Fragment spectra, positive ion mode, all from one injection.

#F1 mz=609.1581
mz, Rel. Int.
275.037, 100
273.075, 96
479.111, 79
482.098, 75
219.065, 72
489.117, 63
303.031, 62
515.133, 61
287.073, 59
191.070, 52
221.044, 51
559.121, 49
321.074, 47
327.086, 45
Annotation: Best ion formula, uncertain: C31H29O13+. RT = 4.6 min.
Peaks:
  m/z 191.070 C11H11O3+
  m/z 219.065 C12H11O4+
  m/z 221.044 C11H9O5+
  m/z 273.075 C15H13O5+
  m/z 321.074 C19H13O5+
  m/z 327.086 C18H15O6+
  m/z 479.111 C29H19O7+
  m/z 482.098 C28H18O8+•
  m/z 489.117 C27H21O9+
  m/z 515.133 C29H23O9+ loss of C2H6O4
  m/z 559.121 C30H23O11+ loss of CH6O2

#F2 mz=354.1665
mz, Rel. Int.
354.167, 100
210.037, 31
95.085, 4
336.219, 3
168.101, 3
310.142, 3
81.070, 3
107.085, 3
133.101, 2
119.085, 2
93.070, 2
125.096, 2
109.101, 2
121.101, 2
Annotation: Best ion formula, uncertain: C19H25NNaO4+. This ion alone may not settle the call. RT = 4.7 min

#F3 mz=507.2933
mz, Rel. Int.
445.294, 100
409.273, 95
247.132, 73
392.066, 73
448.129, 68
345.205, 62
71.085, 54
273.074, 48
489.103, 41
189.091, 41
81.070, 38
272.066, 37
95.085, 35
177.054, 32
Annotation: Composition C28H43O8+; not identified further. This scan alone may not settle the call. RT = 4.8 min.
Peaks:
  m/z 71.085 C5H11+
  m/z 81.070 C6H9+
  m/z 95.085 C7H11+
  m/z 177.054 C10H9O3+
  m/z 189.091 C12H13O2+
  m/z 247.132 C15H19O3+
  m/z 272.066 C15H12O5+•
  m/z 273.074 C15H13O5+
  m/z 345.205 C21H29O4+
  m/z 409.273 C27H37O3+ loss of CH6O5
  m/z 445.294 C27H41O5+ loss of CH2O3

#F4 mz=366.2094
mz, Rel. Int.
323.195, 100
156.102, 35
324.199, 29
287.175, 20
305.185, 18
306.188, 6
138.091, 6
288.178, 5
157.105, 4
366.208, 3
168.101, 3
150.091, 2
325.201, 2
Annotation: By mass alone: 156.102 C8H14NO2+, 138.091 C8H12NO+. RT = 4.8 min

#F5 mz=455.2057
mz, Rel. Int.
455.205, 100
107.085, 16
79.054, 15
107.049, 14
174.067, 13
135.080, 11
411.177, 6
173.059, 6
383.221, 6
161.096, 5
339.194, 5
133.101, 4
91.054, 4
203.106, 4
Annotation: Best ion formula, uncertain: C26H31O7+. RT = 4.6 min.
Peaks:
  m/z 79.054 C6H7+
  m/z 91.054 C7H7+
  m/z 107.049 C7H7O+
  m/z 107.085 C8H11+
  m/z 133.101 C10H13+
  m/z 135.080 C9H11O+
  m/z 161.096 C11H13O+
  m/z 173.059 C11H9O2+
  m/z 174.067 C11H10O2+•
  m/z 203.106 C13H15O2+
  m/z 339.194 C22H27O3+
  m/z 383.221 C24H31O4+ loss of C2O3
  m/z 455.205 C26H31O7+ precursor
Ranked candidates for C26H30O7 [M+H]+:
  14% Bulgarialactone D, CCC(C)C=CC=CC=CC(=O)C=C(O)C1=C2CC3=C(COC(CO)C3)C(=O)C2(C)OC1=O
  4% CC(O)CC1=CC2=CC(=O)C3(C)OC(=O)C(C(=O)C=CC=CC=CC(C)C(C)O)C3C2=CO1 (in silico)
  82% other

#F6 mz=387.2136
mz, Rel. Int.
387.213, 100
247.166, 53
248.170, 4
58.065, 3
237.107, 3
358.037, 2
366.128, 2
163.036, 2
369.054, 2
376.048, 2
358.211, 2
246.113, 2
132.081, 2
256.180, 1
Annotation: C21H32NaO5+; most likely C21H32O5 as [M+Na]+. No structure assigned. This scan alone may not settle the call. RT = 4.6 min.
Peaks:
  m/z 247.166 C14H24NaO2+
  m/z 387.213 C21H32NaO5+ precursor
Ranked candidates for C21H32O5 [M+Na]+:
  17% Talarolutin B, CC1CC(=O)C2=C(O1)OC1(C)CCC3C(C)(C)C(O)CC(O)C3(C)C1C2
  4% Tricycloalternarene E, CC(CO)CCCC(C)C1=CCC2(C)OC3=C(CC12O)C(=O)C(O)CC3
  3% Tricycloalternarene 6b, CC(CCC(O)C(C)(C)O)C1=CCC2(C)OC3=C(CC12)C(=O)C(O)CC3
  3% Tricycloalternarene 6a, CC(CCC(O)C(C)(C)O)C1=CCC2(C)OC3=C(CC12)C(=O)CCC3O
  73% other

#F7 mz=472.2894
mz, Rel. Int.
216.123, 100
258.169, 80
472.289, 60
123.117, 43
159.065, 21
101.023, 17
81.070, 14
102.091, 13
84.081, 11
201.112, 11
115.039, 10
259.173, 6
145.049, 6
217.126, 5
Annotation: Best ion formula, uncertain: C24H42NO8+. This scan alone may not settle the call. RT = 4.5 min.
Peaks:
  m/z 81.070 C6H9+
  m/z 84.081 C5H10N+
  m/z 101.023 C4H5O3+
  m/z 102.091 C5H12NO+
  m/z 115.039 C5H7O3+
  m/z 123.117 C9H15+
  m/z 145.049 C6H9O4+
  m/z 159.065 C7H11O4+
  m/z 201.112 C10H17O4+
  m/z 216.123 C10H18NO4+
  m/z 258.169 C13H24NO4+
  m/z 472.289 C24H42NO8+ precursor

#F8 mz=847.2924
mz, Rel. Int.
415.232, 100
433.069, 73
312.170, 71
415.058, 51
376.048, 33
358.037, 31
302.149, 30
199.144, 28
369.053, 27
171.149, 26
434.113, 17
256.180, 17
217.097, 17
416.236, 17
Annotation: By mass alone: 171.149 C9H19N2O+. RT = 4.6 min

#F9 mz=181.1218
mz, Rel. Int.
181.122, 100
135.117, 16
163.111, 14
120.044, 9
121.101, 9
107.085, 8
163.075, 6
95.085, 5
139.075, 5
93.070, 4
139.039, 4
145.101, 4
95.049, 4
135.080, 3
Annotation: Likely Dihydroactinidiolide, CC1(C)CCCC2(C)OC(=O)C=C12 (C11H16O2, [M+H]+). Class: Benzofurans. RT = 4.6 min.
Peaks:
  m/z 93.070 C7H9+ loss of C4H8O2
  m/z 95.049 C6H7O+ loss of C5H10O
  m/z 95.085 C7H11+ loss of C4H6O2
  m/z 107.085 C8H11+ loss of C3H6O2
  m/z 135.080 C9H11O+ loss of C2H6O
  m/z 135.117 C10H15+ loss of CH2O2
  m/z 139.075 C8H11O2+ loss of C3H6
  m/z 145.101 C11H13+ loss of 2 H2O
  m/z 163.111 C11H15O+ loss of H2O
  m/z 181.122 C11H17O2+ precursor
Ranked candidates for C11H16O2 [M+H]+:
  79% Dihydroactinidiolide, CC1(C)CCCC2(C)OC(=O)C=C12
  21% other

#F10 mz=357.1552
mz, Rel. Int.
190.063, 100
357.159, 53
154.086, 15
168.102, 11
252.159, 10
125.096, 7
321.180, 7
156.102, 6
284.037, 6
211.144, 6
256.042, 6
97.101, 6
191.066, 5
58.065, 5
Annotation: By mass alone: 156.102 C8H14NO2+, 154.086 C8H12NO2+, 125.096 C8H13O+, 97.101 C7H13+, 58.065 C3H8N+. RT = 4.7 min

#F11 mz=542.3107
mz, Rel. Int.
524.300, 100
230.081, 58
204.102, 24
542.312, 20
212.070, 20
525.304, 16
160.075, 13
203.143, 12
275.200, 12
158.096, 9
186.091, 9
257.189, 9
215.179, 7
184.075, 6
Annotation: [M+H]+ of C31H43NO7; probably Milbemycin oxime, CC1=CCC2CC(CC3(CCC(C)C(C)O3)O2)OC(=O)C2C=C(C)C(=NO)C3OCC(=CC=CC(C)C1)C23O or a near isomer. RT = 4.8 min.
Peaks:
  m/z 158.096 C11H12N+
  m/z 160.075 C10H10NO+
  m/z 184.075 C12H10NO+
  m/z 186.091 C12H12NO+
  m/z 203.143 C14H19O+
  m/z 204.102 C12H14NO2+
  m/z 212.070 C13H10NO2+
  m/z 215.179 C16H23+
  m/z 230.081 C13H12NO3+
  m/z 257.189 C18H25O+
  m/z 275.200 C18H27O2+
  m/z 524.300 C31H42NO6+ loss of H2O
  m/z 542.312 C31H44NO7+ precursor
Ranked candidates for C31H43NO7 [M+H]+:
  48% Milbemycin oxime, CC1=CCC2CC(CC3(CCC(C)C(C)O3)O2)OC(=O)C2C=C(C)C(=NO)C3OCC(=CC=CC(C)C1)C23O
  4% C=CCCC1C(=O)C(C)(C)C(O)CC(=O)OC(c2ccc3oc(CO)nc3c2)CC=C(C)CCCC(C)C1O
  3% CCC1OC2(CCC1C)CC1CC(CC=CCC(C)C=CC=C3COC4C(=NO)C(C)=CC(C(=O)O1)C34O)O2
  45% other

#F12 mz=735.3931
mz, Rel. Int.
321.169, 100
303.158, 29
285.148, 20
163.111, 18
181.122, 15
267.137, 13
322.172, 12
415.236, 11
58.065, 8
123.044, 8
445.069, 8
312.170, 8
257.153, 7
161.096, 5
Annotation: By mass alone: 163.111 C11H15O+, 123.044 C7H7O2+, 58.065 C3H8N+. RT = 4.6 min

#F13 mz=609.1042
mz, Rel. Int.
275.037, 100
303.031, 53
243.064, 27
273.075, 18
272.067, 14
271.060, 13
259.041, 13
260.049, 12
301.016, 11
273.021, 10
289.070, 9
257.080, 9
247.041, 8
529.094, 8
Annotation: Best ion formula, uncertain: C30H25O12S+. This scan alone may not settle the call. RT = 4.6 min.
Peaks:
  m/z 243.064 C14H11O4+
  m/z 247.041 C13H11O3S+
  m/z 257.080 C15H13O4+
  m/z 259.041 C14H11O3S+
  m/z 260.049 C14H12O3S+•
  m/z 271.060 C15H11O5+
  m/z 272.067 C15H12O5+•
  m/z 273.021 C14H9O4S+
  m/z 273.075 C15H13O5+
  m/z 275.037 C14H11O4S+
  m/z 289.070 C15H13O6+
  m/z 301.016 C15H9O5S+
  m/z 303.031 C15H11O5S+
  m/z 529.094 C29H21O8S+ loss of CH4O4

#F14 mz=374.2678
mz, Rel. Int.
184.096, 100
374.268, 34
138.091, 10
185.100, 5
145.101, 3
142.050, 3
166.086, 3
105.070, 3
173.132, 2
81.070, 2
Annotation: Tentative formulas, best first: C23H36NO3+ (88% of fragment height). Top candidate: [M+H]+ of C23H35NO3. Under C23H36NO3+: fragment formulas: 184.096 C9H14NO3+, 138.091 C8H12NO+. RT = 4.8 min

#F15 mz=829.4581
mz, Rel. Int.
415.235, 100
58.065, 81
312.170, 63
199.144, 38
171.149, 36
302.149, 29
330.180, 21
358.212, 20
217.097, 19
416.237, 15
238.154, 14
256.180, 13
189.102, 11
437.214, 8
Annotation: Best ion formula, uncertain: C44H61N8O8+. RT = 4.6 min.
Peaks:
  m/z 58.065 C3H8N+
  m/z 171.149 C9H19N2O+
  m/z 189.102 C11H13N2O+
  m/z 199.144 C10H19N2O2+
  m/z 217.097 C12H13N2O2+
  m/z 238.154 C12H20N3O2+
  m/z 256.180 C16H22N3+
  m/z 302.149 C16H20N3O3+
  m/z 312.170 C18H22N3O2+
  m/z 330.180 C18H24N3O3+
  m/z 358.212 C20H28N3O3+
  m/z 415.235 C23H27N8+

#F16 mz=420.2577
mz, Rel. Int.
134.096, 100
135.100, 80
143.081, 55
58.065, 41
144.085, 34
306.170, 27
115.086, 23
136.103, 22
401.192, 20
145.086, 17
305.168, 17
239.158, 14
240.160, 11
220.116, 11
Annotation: By mass alone: 145.086 C7H13O3+, 143.081 C6H11N2O2+, 134.096 C9H12N+, 115.086 C5H11N2O+, 58.065 C3H8N+. RT = 4.7 min

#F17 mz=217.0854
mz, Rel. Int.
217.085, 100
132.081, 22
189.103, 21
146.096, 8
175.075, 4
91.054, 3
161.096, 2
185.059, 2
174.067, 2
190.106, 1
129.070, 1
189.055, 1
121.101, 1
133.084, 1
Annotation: Composition C13H13O3+; not identified further. This scan alone may not settle the call. RT = 4.6 min

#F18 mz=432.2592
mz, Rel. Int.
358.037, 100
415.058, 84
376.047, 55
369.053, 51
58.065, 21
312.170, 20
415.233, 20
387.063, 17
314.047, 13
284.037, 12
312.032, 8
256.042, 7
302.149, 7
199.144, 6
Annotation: Composition C22H34N5O4+; not identified further. This scan alone may not settle the call. Some main peaks are unassigned, so the spectrum may be mixed. RT = 4.6 min

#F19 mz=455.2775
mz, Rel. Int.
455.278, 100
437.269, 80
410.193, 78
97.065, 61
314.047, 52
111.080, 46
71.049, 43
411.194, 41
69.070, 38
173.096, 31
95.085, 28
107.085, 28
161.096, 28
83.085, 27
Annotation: By mass alone: 111.080 C7H11O+, 107.085 C8H11+, 97.065 C6H9O+, 95.085 C7H11+, 83.085 C6H11+, 71.049 C4H7O+, 69.070 C5H9+. RT = 4.7 min

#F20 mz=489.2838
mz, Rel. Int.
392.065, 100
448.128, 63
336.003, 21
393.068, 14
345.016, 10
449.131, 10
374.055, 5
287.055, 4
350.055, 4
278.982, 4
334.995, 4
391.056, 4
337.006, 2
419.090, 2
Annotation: Best ion formula, uncertain: C28H41O7+. This scan alone may not settle the call. Some main peaks are unassigned, so the spectrum may be mixed. RT = 4.8 min

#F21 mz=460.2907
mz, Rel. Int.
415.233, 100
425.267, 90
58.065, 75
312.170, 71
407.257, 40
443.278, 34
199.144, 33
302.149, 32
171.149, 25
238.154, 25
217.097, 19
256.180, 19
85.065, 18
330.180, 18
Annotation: Neutral losses: C2H7N to 415.233. By mass alone: 171.149 C9H19N2O+, 85.065 C5H9O+, 58.065 C3H8N+. RT = 4.6 min

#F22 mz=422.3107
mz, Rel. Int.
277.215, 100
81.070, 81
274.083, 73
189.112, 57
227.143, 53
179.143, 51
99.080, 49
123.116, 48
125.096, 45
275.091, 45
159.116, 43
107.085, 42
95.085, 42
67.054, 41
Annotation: Composition C21H44NO7+; not identified further. Class: Fatty Acyls. This scan alone may not settle the call. RT = 4.6 min.
Peaks:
  m/z 67.054 C5H7+
  m/z 81.070 C6H9+
  m/z 95.085 C7H11+
  m/z 99.080 C6H11O+
  m/z 107.085 C8H11+
  m/z 123.116 C9H15+
  m/z 125.096 C8H13O+
  m/z 159.116 C12H15+
  m/z 179.143 C12H19O+
  m/z 189.112 C9H17O4+
  m/z 227.143 C16H19O+
  m/z 277.215 C18H29O2+

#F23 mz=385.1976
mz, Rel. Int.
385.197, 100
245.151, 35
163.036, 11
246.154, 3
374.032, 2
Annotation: C21H30NaO5+; most likely C21H30O5 as [M+Na]+. No structure assigned. RT = 4.7 min.
Peaks:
  m/z 163.036 C7H8NaO3+
  m/z 245.151 C14H22NaO2+
  m/z 385.197 C21H30NaO5+ precursor
Ranked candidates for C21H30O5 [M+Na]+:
  6% Talarolutin A, CC1CC(=O)C2=C(O1)OC1(C)CCC3C(C)(C)C(O)CC(=O)C3(C)C1C2
  4% CC1CC(=O)C2=C(O1)OC1(C)CCC3(O)C(C)(C)CCC(=O)C3(C)C1C2
  90% other

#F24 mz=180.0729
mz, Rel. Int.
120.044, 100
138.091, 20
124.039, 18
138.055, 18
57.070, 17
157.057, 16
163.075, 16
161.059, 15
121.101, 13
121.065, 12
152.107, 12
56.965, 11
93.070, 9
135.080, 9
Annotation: Best ion formula, uncertain: C10H11O3+. What was isolated is the M+1 isotope of that ion. RT = 4.8 min

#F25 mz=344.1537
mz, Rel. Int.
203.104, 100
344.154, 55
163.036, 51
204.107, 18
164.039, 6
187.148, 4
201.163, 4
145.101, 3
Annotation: Best ion formula, uncertain: C18H24NaO5+. What was isolated is the M+1 isotope of that ion. RT = 4.5 min

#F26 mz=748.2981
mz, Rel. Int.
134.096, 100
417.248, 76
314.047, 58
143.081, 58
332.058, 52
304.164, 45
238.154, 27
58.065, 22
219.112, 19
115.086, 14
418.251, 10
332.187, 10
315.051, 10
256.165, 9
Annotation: By mass alone: 143.081 C6H11N2O2+, 134.096 C9H12N+, 115.086 C5H11N2O+, 58.065 C3H8N+. RT = 4.6 min

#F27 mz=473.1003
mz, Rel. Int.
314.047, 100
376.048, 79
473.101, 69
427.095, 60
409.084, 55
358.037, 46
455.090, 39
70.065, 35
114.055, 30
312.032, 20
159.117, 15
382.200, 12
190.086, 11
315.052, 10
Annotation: C22H21N2O8S+; most likely C22H20N2O8S as [M+H]+. No structure assigned. RT = 4.7 min.
Peaks:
  m/z 70.065 C4H8N+
  m/z 114.055 C5H8NO2+
  m/z 159.117 C12H15+
  m/z 190.086 C11H12NO2+
  m/z 312.032 C16H10NO4S+
  m/z 314.047 C16H12NO4S+
  m/z 358.037 C17H12NO6S+
  m/z 376.048 C17H14NO7S+ loss of C5H7NO
  m/z 409.084 C21H17N2O5S+ loss of CH2O2 + H2O
  m/z 427.095 C21H19N2O6S+ loss of CH2O2
  m/z 455.090 C22H19N2O7S+ loss of H2O
  m/z 473.101 C22H21N2O8S+ precursor

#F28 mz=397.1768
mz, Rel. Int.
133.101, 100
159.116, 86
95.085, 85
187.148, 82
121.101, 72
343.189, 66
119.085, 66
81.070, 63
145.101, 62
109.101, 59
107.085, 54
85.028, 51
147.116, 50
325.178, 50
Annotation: By mass alone: 159.116 C12H15+, 147.116 C11H15+, 145.101 C11H13+, 133.101 C10H13+, 119.085 C9H11+, 109.101 C8H13+, 107.085 C8H11+, 95.085 C7H11+, 85.028 C4H5O2+, 81.070 C6H9+. RT = 4.7 min

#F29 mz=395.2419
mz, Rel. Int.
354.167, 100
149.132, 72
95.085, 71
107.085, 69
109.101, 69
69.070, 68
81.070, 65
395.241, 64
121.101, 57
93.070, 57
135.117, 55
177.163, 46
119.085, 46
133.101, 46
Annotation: C22H35O6+; most likely C22H34O6 as [M+H]+. No structure assigned. RT = 4.7 min.
Peaks:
  m/z 69.070 C5H9+
  m/z 81.070 C6H9+
  m/z 93.070 C7H9+
  m/z 95.085 C7H11+
  m/z 107.085 C8H11+
  m/z 109.101 C8H13+
  m/z 119.085 C9H11+
  m/z 133.101 C10H13+
  m/z 135.117 C10H15+
  m/z 149.132 C11H17+
  m/z 177.163 C13H21+
  m/z 395.241 C22H35O6+ precursor

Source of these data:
Organism or sample type: Alternaria
Mass spectrometer: Q Exactive
Time: 3 weeks
Material: fungal culture extract
Method: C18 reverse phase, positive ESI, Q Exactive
Extract: ethyl acetate
Study: Chemical and Genetic Fungal Diversity
MassIVE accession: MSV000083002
